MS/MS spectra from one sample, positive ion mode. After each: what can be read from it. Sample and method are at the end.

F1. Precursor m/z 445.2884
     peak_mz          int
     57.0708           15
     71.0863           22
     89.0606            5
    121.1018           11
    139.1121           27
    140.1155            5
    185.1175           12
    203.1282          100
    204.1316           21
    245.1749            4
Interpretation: Unknown. The spectrum may be mixed. RT = 1739 s Energy setting: 30.

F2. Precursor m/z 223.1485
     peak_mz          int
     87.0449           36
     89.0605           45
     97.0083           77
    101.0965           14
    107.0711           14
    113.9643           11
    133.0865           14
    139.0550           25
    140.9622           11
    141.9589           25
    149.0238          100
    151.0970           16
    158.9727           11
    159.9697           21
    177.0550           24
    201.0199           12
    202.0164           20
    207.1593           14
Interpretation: Unknown. RT = 1743 s Energy setting: 30.

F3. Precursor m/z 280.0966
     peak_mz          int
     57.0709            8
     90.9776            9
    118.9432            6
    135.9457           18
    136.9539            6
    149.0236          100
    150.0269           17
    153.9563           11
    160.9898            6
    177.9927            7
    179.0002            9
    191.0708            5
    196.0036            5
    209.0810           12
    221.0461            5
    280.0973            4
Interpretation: Formula candidates: C17H14NO3+ (score 0.12, explains 28%). RT = 1724 s Energy setting: 30.

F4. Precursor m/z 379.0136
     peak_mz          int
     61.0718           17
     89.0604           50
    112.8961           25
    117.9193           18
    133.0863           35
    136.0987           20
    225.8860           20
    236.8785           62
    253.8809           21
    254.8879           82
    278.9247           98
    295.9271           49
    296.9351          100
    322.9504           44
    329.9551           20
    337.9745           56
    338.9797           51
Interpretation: Likely inorganic or metal-containing ion. RT = 1731 s Energy setting: 30.

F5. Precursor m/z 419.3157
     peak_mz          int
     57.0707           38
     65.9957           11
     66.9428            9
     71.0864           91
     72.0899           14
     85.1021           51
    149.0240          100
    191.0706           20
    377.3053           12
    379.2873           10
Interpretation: Likely formula C26H42O4 ([M+H]+, ion C26H43O4+). RT = 1739 s Energy setting: 30.
Peaks: 377.3053 = C24H41O3+ (loss of C2H2O); 191.0706 = C11H11O3+; 149.0240 = C8H5O3+; 85.1021 = C6H13+; 71.0864 = C5H11+; 57.0707 = C4H9+
Ranked candidates for C26H42O4 [M+H]+: Diisononyl phthalate, CC(C)CCCCCCOC(=O)c1ccccc1C(=O)OCCCCCCC(C)C, p=0.30; Bis(3,5,5-trimethylhexyl) phthalate, CC(CCOC(=O)c1ccccc1C(=O)OCCC(C)CC(C)(C)C)CC(C)(C)C, p=0.05; bis(2,4-dimethylheptyl) benzene-1,2-dicarboxylate, CCCC(C)CC(C)COC(=O)c1ccccc1C(=O)OCC(C)CC(C)CCC, p=0.03; none of these, p=0.62

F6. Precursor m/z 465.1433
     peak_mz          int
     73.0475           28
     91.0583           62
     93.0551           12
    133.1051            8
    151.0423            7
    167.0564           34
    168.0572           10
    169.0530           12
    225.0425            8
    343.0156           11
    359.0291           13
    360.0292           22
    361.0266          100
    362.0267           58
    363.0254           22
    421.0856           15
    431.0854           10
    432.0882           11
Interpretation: No confident match or formula. The spectrum may be mixed. RT = 1746 s Energy setting: 30.

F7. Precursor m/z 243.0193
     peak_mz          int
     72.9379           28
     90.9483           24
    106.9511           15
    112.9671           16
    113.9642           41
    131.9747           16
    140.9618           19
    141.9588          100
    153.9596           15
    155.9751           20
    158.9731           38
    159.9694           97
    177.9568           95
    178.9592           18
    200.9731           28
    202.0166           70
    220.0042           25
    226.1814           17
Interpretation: Likely inorganic or metal-containing ion. RT = 1737 s Energy setting: 30.

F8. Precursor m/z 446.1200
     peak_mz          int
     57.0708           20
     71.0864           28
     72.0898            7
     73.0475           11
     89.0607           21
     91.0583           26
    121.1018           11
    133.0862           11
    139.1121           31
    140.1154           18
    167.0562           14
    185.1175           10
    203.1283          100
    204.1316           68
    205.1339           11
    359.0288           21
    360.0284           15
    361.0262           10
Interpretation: Not annotated. The spectrum may be mixed. RT = 1749 s Energy setting: 30.

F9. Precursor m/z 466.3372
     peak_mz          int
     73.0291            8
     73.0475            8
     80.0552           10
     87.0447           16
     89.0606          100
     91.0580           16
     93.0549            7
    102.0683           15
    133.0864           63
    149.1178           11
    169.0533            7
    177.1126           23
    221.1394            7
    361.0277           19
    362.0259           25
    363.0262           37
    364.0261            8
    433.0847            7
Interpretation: Best ion formula, uncertain: C23H48NO8+. This spectrum alone may not be enough to confirm it. RT = 1749 s Energy setting: 30.
Peaks: 221.1394 = C10H21O5+; 177.1126 = C8H17O4+; 149.1178 = C7H17O3+; 133.0864 = C6H13O3+; 93.0549 = C3H9O3+; 89.0606 = C4H9O2+; 87.0447 = C4H7O2+; 73.0291 = C3H5O2+

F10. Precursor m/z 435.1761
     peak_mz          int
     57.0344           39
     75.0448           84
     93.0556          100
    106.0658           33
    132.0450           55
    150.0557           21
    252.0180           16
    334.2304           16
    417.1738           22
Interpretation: Best ion formula, uncertain: C21H27N2O8+. RT = 1720 s Energy setting: 30.
Peaks: 150.0557 = C8H8NO2+; 132.0450 = C8H6NO+; 106.0658 = C7H8N+; 93.0556 = C3H9O3+; 75.0448 = C3H7O2+; 57.0344 = C3H5O+
Ranked candidates for C21H26N2O8 [M+H]+: O=C(Nc1ccc(Cc2ccc(NC(=O)OCC(O)CO)cc2)cc1)OCC(O)CO (in silico), p=0.18; none of these, p=0.82

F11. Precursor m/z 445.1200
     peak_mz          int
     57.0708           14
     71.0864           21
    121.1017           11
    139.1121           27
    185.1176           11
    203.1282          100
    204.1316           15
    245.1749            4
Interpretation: Unassigned. The spectrum may be mixed. RT = 1745 s Energy setting: 30.

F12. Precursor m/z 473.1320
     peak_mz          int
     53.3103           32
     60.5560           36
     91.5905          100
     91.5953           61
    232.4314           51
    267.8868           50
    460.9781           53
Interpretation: Best ion formula, uncertain: C21H26KN2O8+. This ion alone may not settle the call. Some main peaks are unassigned, so the spectrum may be mixed. The spectrum may be mixed. RT = 1741 s Energy setting: 30.

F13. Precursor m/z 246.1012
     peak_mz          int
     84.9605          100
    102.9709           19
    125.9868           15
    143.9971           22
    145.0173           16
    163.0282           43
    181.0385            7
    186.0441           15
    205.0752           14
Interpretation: Probably not a sample metabolite as such: calcium adduct ion, CaC9H20NO4+. RT = 1735 s Energy setting: 30.

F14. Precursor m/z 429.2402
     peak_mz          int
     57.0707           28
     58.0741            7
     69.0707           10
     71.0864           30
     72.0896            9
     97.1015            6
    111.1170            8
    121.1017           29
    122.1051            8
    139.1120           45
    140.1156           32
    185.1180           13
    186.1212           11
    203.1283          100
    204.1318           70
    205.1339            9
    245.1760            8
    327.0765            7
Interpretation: Unknown. RT = 1738 s Energy setting: 30.

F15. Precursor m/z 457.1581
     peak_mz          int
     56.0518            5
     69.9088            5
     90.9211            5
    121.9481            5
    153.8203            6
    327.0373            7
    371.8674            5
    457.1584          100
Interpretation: Ion formula C21H26N2NaO8+; adduct and structure open. This ion alone may not settle the call. RT = 1726 s Energy setting: 30.

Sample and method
Species named by the depositors: Reticulitermes speratus
Mass spectrometer: Q Exactive
Sample: isolate: SQMC_MT548; organism: Reticulitermes speratus; tissue: Secondary queen midgut content
